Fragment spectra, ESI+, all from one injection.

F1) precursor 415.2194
high [above 50% of base peak]: 215.1037 [C9H15N2O4+]
mid [10-50%]: 415.2137 [precursor] / 201.1224 [C9H17N2O3+]
low [below 10%]: 399.2135 / 215.7789 / 215.1857 [C10H23N4O+] / 152.0694 [C8H10NO2+]
ID: Likely formula C18H30N4O7 ([M+H]+, ion C18H31N4O7+). Class: Macrolactams. tR 2.3 min.

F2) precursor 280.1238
high [above 50% of base peak]: 196.0635 [C7H10N5S+]
mid [10-50%]: 197.0667 / 148.0227
low [below 10%]: 196.1691 / 195.0582 [C9H11N2OS+] / 147.0954 [C6H15N2S+]
ID: Likely formula C12H17N5OS ([M+H]+, ion C12H18N5OS+). A better scan would help confirm this. tR 2.5 min.
Possible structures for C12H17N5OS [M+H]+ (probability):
11% N-methyl-2-methylsulfanyl-9-(oxan-2-yl)purin-6-amine, CNc1nc(SC)nc2c1ncn2C1CCCCO1
6% CSc1nc(NCC=C(C)CO)c2c(ncn2C)n1
83% something else

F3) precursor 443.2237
high [above 50% of base peak]: 443.2237 [precursor]
mid [10-50%]: 413.2155 / 381.1912 / 247.1652 / 207.0950 [C6H12N6NaO+]
low [below 10%]: 413.3067 / 405.4427 / 383.2019 / 381.2301 / 350.1221 / 336.3080 / 283.2109 / 283.1511 / 278.0986 / 247.1983 / 201.1208 [C7H18N2NaO3+] / 111.8900
ID: Ion formula C16H32N6NaO7+; adduct and structure open. Class: Organonitrogen compounds. A better scan would help confirm this. tR 3.0 min.

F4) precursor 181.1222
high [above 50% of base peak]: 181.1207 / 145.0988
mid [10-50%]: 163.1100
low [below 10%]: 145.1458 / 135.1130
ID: Ion formula C11H17O2+; adduct and structure open. tR 3.1 min.

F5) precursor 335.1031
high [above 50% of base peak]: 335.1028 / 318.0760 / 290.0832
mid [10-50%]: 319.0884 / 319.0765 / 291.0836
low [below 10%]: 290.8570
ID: Mass differences fit NH3 to 318.0760. Candidate ion formulas, none certain: C13H21Cl2N4O2+ 0.21. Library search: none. tR 3.1 min.

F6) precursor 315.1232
high [above 50% of base peak]: 297.1110 [C18H17O4+] / 243.0642 [C14H11O4+]
mid [10-50%]: 315.1230 [precursor] / 241.0867 [C15H13O3+] / 207.0971
low [below 10%]: 297.3674 / 297.0446 / 283.1467 / 279.2294 / 255.0975 / 243.1569 / 243.1274 / 239.1236 / 131.0903
ID: Likely formula C18H18O5 ([M+H]+, ion C18H19O5+). tR 3.3 min.

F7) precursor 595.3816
high [above 50% of base peak]: 595.3815 [precursor]
mid [10-50%]: 509.2719 [C25H42NaO9+]
low [below 10%]: 591.9658 / 509.3649 [C26H53O9+] / 448.8406 / 376.3129 [C28H40+•] / 365.3374 [C22H46NaO2+] / 325.0014 / 287.1539 / 272.1251 / 230.9882 / 198.9014 / 159.1905 / 157.9942
ID: Tentatively CCCCCCCCCc1ccc(OCCOCCOCCOCCOCCOCCOCCOCCO)cc1 (C31H56O9, [M+Na]+). Another ion of the same compound would help confirm this. tR 4.7 min.

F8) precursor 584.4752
high [above 50% of base peak]: 584.4690 [precursor]
mid [10-50%]: 567.4494 [C30H63O9+] / 566.4849 / 177.1123 [C8H17O4+] / 133.0861 [C6H13O3+]
low [below 10%]: 581.5646 / 581.2877 / 568.1412 / 566.5333 / 502.2045 / 494.0906 / 415.2900 / 371.2215 / 329.3186 / 327.2001 [C14H31O8+] / 224.9777 / 177.1614 / 177.1434 / 133.1381 / 132.9012 / 131.9762 / 128.9635
ID: [M+NH4]+ of C30H62O9; a weak lead is CCCCCCCCCCCCCCOCCOCCOCCOCCOCCOCCOCCOCCO or something close to it. tR 5.4 min.
Possible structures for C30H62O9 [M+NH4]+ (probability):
66% CCCCCCCCCCCCCCOCCOCCOCCOCCOCCOCCOCCOCCO
34% something else

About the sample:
Organism: Salinispora vitiensis
MS platform: 6520 Quadrupole Time-of-Flight LC/MS
Preparation in this study: Cultures grown in A1 medium, extracted with ethyl acetate at day 7 and 12; LC-MS on an Agilent 6520 Q-TOF, positive ionization.
Run details: setting: isolation site: Fiji; time: day 12; medium: A1 medium; extract: ethyl acetate; strain: CNT_148
Dataset: Salinispora chemotyping project
Keywords: salinispora
